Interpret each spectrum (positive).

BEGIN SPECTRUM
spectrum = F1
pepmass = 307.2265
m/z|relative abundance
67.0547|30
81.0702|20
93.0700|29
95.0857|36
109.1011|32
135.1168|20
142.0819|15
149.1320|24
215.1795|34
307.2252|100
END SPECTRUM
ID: Tentatively the lipid MG 16:3 (C19H32O4, [M+H-H2O]+). Confidence 0.62. Retention time: 5.5 min.
Peak assignments: 67.0547 C5H7+ | 81.0702 C6H9+ | 93.0700 C7H9+ | 95.0857 C7H11+ | 109.1011 C8H13+ loss of C11H18O3 | 135.1168 C10H15+ loss of C9H16O3 | 149.1320 C11H17+ loss of C8H14O3 | 215.1795 C16H23+ loss of C3H8O3 | 307.2252 C19H31O3+ precursor

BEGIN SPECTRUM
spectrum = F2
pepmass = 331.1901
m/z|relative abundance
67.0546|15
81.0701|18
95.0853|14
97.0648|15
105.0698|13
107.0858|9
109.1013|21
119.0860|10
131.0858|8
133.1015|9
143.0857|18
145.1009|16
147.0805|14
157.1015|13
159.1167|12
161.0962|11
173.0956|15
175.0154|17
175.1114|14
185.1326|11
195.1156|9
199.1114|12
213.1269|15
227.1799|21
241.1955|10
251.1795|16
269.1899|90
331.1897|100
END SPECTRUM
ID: Ion formula probably C20H27O4+. Confidence 0.54. Retention time: 5.5 min.
Peak assignments: 67.0546 C5H7+ | 81.0701 C6H9+ | 95.0853 C7H11+ | 97.0648 C6H9O+ | 105.0698 C8H9+ | 107.0858 C8H11+ | 109.1013 C8H13+ | 119.0860 C9H11+ | 131.0858 C10H11+ | 133.1015 C10H13+ loss of C10H14O4 | 143.0857 C11H11+ loss of C9H16O4 | 145.1009 C11H13+ loss of C9H14O4 | 147.0805 C10H11O+ loss of C10H16O3 | 157.1015 C12H13+ loss of C8H14O4 | 159.1167 C12H15+ loss of C8H12O4 | 161.0962 C11H13O+ loss of C9H14O3 | 173.0956 C12H13O+ loss of C8H14O3 | 175.1114 C12H15O+ loss of C8H12O3 | 185.1326 C14H17+ loss of C6H10O4 | 199.1114 C14H15O+ loss of C6H12O3 | 213.1269 C15H17O+ loss of C5H10O3 | 227.1799 C17H23+ loss of C3H4O4 | 241.1955 C18H25+ loss of C2H2O4 | 251.1795 C19H23+ loss of CH4O4 | 269.1899 C19H25O+ loss of CH2O3 | 331.1897 C20H27O4+ precursor

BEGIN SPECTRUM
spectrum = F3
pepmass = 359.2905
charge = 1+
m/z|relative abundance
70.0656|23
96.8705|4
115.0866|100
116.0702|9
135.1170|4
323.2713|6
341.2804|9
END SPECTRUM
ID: Likely 3-hydroxytetradecanoyl ornithine, CCCCCCCCCCCC(O)CC(=O)NC(CCCN)C(=O)O or a close isomer (C19H38N2O4, [M+H]+). Class: Carboxylic acids and derivatives. Confidence 0.83. Retention time: 4.9 min.
Peak assignments: 70.0656 C4H8N+ | 115.0866 C5H11N2O+ | 116.0702 C5H10NO2+ | 135.1170 C10H15+ | 341.2804 C19H37N2O3+ loss of H2O
Chance of each structure for C19H38N2O4 [M+H]+: 3-hydroxytetradecanoyl ornithine, CCCCCCCCCCCC(O)CC(=O)NC(CCCN)C(=O)O: 0.83 | none of these: 0.17

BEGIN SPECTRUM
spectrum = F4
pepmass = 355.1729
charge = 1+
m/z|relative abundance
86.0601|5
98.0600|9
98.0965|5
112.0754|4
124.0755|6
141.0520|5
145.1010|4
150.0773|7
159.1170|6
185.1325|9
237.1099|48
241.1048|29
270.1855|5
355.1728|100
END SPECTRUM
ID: Likely formula C16H28O7 ([M+Na]+, ion C16H28NaO7+). Confidence 0.77. Retention time: 5.0 min.
Peak assignments: 141.0520 C5H10NaO3+ | 145.1010 C11H13+ | 159.1170 C12H15+ loss of C4H13NaO7 | 185.1325 C14H17+ loss of C2H11NaO7 | 237.1099 C11H18NaO4+ loss of C5H10O3 | 241.1048 C10H18NaO5+ loss of C6H10O2 | 355.1728 C16H28NaO7+ precursor
Chance of each structure for C16H28O7 [M+Na]+: COC(=O)C(OC(=O)C(OC(=O)C(O)C(C)C)C(C)C)C(C)C: 0.18 | none of these: 0.82

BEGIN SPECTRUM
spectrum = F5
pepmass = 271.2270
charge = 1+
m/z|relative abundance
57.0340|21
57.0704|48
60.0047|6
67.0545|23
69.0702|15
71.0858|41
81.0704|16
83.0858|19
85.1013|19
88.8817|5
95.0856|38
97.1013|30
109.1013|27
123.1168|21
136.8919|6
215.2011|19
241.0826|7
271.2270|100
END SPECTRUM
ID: Likely the lipid MG 13:0 (C16H32O4, [M+H-H2O]+). Confidence 0.87. Retention time: 5.2 min.
Peak assignments: 57.0340 C3H5O+ | 57.0704 C4H9+ | 67.0545 C5H7+ | 69.0702 C5H9+ | 71.0858 C5H11+ | 81.0704 C6H9+ loss of C10H22O3 | 83.0858 C6H11+ loss of C10H20O3 | 85.1013 C6H13+ loss of C10H18O3 | 95.0856 C7H11+ loss of C9H20O3 | 97.1013 C7H13+ loss of C9H18O3 | 109.1013 C8H13+ loss of C8H18O3 | 123.1168 C9H15+ loss of C7H16O3 | 215.2011 C13H27O2+ loss of C3H4O | 271.2270 C16H31O3+ precursor

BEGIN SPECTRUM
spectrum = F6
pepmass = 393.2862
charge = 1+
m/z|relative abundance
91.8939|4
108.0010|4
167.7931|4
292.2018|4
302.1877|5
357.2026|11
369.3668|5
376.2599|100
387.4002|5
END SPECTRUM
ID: Ion formula probably C21H37N4O3+. A better scan would help confirm this. Confidence 0.84. Retention time: 5.4 min.
Peak assignments: 292.2018 C16H26N3O2+ loss of C5H11NO | 376.2599 C21H34N3O3+ loss of NH3

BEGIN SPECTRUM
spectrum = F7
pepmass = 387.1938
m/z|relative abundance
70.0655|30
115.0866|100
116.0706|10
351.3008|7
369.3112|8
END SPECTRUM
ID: Small ions: 116.0706 C5H10NO2+, 115.0866 C5H11N2O+, 70.0655 C4H8N+. Often a marker: 70.0655 (proline immonium); isomers are possible. Ranked ion formulas (unconfirmed): C18H31N2O5S+, score 0.10. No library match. Retention time: 5.5 min.

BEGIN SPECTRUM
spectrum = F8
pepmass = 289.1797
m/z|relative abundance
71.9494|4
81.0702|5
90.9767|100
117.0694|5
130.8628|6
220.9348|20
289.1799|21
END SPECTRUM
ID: The ion is C18H25O3+. A better scan would help confirm this. Some main peaks are unassigned, so the spectrum may be mixed. Retention time: 4.9 min.

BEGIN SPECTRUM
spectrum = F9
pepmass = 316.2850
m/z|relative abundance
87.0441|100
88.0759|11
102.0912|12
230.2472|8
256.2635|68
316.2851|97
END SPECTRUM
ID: Tentatively 2-[dodecyl(2-hydroxyethyl)amino]ethyl acetate, CCCCCCCCCCCCN(CCO)CCOC(C)=O or a related isomer (C18H37NO3, [M+H]+). Confidence 0.51. Retention time: 5.4 min.
Peak assignments: 87.0441 C4H7O2+ | 88.0759 C4H10NO+ | 102.0912 C5H12NO+ | 230.2472 C14H32NO+ loss of C4H6O2 | 256.2635 C16H34NO+ loss of C2H4O2 | 316.2851 C18H38NO3+ precursor
Chance of each structure for C18H37NO3 [M+H]+: 2-[dodecyl(2-hydroxyethyl)amino]ethyl acetate, CCCCCCCCCCCCN(CCO)CCOC(C)=O: 0.35 | none of these: 0.65

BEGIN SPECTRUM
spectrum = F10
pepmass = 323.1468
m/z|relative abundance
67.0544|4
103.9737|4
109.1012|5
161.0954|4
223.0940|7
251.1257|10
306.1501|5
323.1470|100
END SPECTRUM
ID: Ion formula probably C15H24NaO6+. Confidence 0.72. Retention time: 5.2 min.
Peak assignments: 67.0544 C5H7+ | 109.1012 C8H13+ | 161.0954 C11H13O+ loss of C4H11NaO5 | 223.0940 C10H16NaO4+ loss of C5H8O2 | 251.1257 C12H20NaO4+ loss of C3H4O2 | 323.1470 C15H24NaO6+ precursor

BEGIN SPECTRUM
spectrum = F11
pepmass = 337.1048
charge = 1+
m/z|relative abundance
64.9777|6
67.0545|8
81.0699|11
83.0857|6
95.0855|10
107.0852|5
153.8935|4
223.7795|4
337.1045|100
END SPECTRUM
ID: Ion formula probably C18H18NaO5+. A better scan would help confirm this. Confidence 0.79. Retention time: 5.1 min.
Peak assignments: 67.0545 C5H7+ | 81.0699 C6H9+ | 83.0857 C6H11+ | 95.0855 C7H11+ | 107.0852 C8H11+ | 337.1045 C18H18NaO5+ precursor

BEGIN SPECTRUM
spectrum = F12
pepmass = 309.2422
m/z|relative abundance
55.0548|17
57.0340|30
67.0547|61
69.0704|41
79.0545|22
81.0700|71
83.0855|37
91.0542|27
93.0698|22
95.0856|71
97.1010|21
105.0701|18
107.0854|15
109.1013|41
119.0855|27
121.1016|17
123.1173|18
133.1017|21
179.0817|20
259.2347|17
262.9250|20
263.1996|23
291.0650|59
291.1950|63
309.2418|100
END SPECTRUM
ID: Tentatively the lipid MG 16:2 (C19H34O4, [M+H-H2O]+). Confidence 0.55. Retention time: 5.5 min.
Peak assignments: 55.0548 C4H7+ | 57.0340 C3H5O+ | 67.0547 C5H7+ | 69.0704 C5H9+ | 79.0545 C6H7+ | 81.0700 C6H9+ | 83.0855 C6H11+ | 91.0542 C7H7+ | 93.0698 C7H9+ | 95.0856 C7H11+ | 97.1010 C7H13+ | 105.0701 C8H9+ | 107.0854 C8H11+ | 109.1013 C8H13+ | 119.0855 C9H11+ loss of C10H22O3 | 121.1016 C9H13+ loss of C10H20O3 | 123.1173 C9H15+ loss of C10H18O3 | 133.1017 C10H13+ loss of C9H20O3 | 309.2418 C19H33O3+ precursor

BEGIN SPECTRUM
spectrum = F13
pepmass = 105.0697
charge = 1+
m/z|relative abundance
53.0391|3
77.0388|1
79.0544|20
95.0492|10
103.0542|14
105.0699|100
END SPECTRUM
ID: The ion is C8H9+. Retention time: 5.1 min.

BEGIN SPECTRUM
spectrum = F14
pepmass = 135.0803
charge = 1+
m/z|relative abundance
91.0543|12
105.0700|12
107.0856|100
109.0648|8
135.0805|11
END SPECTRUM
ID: Likely formula C9H10O ([M+H]+, ion C9H11O+). Class: Benzene and substituted derivatives. Confidence 0.88. Retention time: 5.6 min.
Peak assignments: 91.0543 C7H7+ loss of C2H4O | 105.0700 C8H9+ loss of CH2O | 107.0856 C8H11+ loss of CO | 109.0648 C7H9O+ loss of C2H2 | 135.0805 C9H11O+ precursor
Chance of each structure for C9H10O [M+H]+: 3,4-Dimethylbenzaldehyde, Cc1ccc(C=O)cc1C: 0.15 | 2,4-Dimethylbenzaldehyde, Cc1ccc(C=O)c(C)c1: 0.07 | 3,5-Dimethylbenzaldehyde, Cc1cc(C)cc(C=O)c1: 0.04 | none of these: 0.74

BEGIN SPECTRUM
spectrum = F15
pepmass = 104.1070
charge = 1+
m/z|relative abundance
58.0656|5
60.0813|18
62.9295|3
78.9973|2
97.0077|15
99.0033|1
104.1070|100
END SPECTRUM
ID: Likely Choline, C[N+](C)(C)CCO or a close isomer (C5H14NO, [M]+). Class: Organonitrogen compounds. Confidence 0.75. Retention time: 5.0 min.
Peak assignments: 58.0656 C3H8N+ loss of C2H6O | 60.0813 C3H10N+ loss of C2H4O | 104.1070 C5H14NO+ precursor
Chance of each structure for C5H14NO [M]+: Choline, C[N+](C)(C)CCO: 0.47 | none of these: 0.53

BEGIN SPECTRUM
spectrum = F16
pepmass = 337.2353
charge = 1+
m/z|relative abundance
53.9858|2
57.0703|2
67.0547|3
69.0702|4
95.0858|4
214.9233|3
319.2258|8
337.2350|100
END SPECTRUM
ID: Ion formula probably C18H34NaO4+. Confidence 0.82. Retention time: 5.2 min.
Peak assignments: 57.0703 C4H9+ | 67.0547 C5H7+ | 69.0702 C5H9+ | 95.0858 C7H11+ | 337.2350 C18H34NaO4+ precursor

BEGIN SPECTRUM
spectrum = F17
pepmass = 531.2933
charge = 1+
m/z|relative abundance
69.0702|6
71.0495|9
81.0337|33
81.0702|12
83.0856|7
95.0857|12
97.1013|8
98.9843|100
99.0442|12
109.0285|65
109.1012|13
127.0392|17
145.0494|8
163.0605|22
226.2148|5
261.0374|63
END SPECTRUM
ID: Ranked ion formulas (unconfirmed): C28H44NaO8+, score 0.60. The first would be C28H44O8 as [M+Na]+. If C28H44NaO8+: fragment formulas: 261.0374 C11H10NaO6+, 163.0605 C6H11O5+, 145.0494 C6H9O4+, 127.0392 C6H7O3+, 109.1012 C8H13+, 109.0285 C6H5O2+, 99.0442 C5H7O2+, 97.1013 C7H13+, 95.0857 C7H11+, 83.0856 C6H11+, 81.0702 C6H9+, 81.0337 C5H5O+, 71.0495 C4H7O+, 69.0702 C5H9+. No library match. Retention time: 5.3 min.

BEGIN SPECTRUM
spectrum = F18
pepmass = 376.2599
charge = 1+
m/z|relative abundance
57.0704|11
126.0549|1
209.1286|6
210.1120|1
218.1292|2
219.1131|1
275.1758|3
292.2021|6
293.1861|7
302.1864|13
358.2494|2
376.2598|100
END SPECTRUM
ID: [M+H]+ of C21H33N3O3, probably CC(C)(C)C(=O)Nc1cc(NC(=O)C(C)(C)C)cc(NC(=O)C(C)(C)C)c1. Class: Benzene and substituted derivatives. Confidence 0.75. Retention time: 5.4 min.
Peak assignments: 57.0704 C4H9+ | 126.0549 C6H8NO2+ | 209.1286 C11H17N2O2+ loss of C10H17NO | 210.1120 C11H16NO3+ loss of C10H18N2 | 218.1292 C12H16N3O+ loss of C9H18O2 | 219.1131 C12H15N2O2+ loss of C9H19NO | 275.1758 C16H23N2O2+ loss of C5H11NO | 292.2021 C16H26N3O2+ loss of C5H8O | 293.1861 C16H25N2O3+ loss of C5H9N | 302.1864 C17H24N3O2+ loss of C4H10O | 358.2494 C21H32N3O2+ loss of H2O | 376.2598 C21H34N3O3+ precursor
Chance of each structure for C21H33N3O3 [M+H]+: CC(C)(C)C(=O)Nc1cc(NC(=O)C(C)(C)C)cc(NC(=O)C(C)(C)C)c1: 0.75 | none of these: 0.25

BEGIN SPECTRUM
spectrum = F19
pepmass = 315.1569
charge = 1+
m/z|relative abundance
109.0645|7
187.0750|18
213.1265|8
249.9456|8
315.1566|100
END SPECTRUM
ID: Ion formula probably C17H24NaO4+. Confidence 0.84. Retention time: 4.8 min.
Peak assignments: 109.0645 C7H9O+ | 187.0750 C12H11O2+ loss of C5H13NaO2 | 315.1566 C17H24NaO4+ precursor

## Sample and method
Source given for the study: environmental samples
Mass spectrometer: Q Exactive
Preparation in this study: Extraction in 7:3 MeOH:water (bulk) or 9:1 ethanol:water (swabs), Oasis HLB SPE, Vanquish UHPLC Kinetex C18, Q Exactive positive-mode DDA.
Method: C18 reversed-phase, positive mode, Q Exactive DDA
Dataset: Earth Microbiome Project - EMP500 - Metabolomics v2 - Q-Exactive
